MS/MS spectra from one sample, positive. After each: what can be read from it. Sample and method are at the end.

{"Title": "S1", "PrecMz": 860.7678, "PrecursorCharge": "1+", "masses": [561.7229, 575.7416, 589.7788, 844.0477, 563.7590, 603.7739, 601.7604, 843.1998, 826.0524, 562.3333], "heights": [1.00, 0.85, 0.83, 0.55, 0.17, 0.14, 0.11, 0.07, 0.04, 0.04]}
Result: Ion formula C54H102NO6+; adduct and structure open. This scan alone may not settle the call. It comes off at 70.4 min.

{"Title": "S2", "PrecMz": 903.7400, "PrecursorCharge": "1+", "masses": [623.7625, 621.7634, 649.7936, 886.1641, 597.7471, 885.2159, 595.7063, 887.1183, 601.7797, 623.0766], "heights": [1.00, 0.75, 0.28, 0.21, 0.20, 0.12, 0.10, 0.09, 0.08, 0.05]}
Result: Ion formula C57H100NaO6+; adduct and structure open. This scan alone may not settle the call. It comes off at 70.4 min.

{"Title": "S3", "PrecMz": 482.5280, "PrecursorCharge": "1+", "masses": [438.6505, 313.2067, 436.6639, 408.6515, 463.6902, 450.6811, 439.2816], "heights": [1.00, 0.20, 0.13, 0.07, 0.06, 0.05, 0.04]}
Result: Ion formula C32H68NO+; adduct and structure open. This scan alone may not settle the call. It comes off at 70.4 min.

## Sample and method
Organism: Homo sapiens
Mass spectrometer: LTQ Orbitrap Velos
Study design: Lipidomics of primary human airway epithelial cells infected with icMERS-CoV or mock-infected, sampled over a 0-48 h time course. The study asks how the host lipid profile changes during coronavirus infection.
Sample metadata: time: 12 h; treatment: mock infection; method: lipidomics LC-MS/MS positive mode, HSS T3 column, LTQ Orbitrap Velos; material: primary human airway epithelial cells
Title: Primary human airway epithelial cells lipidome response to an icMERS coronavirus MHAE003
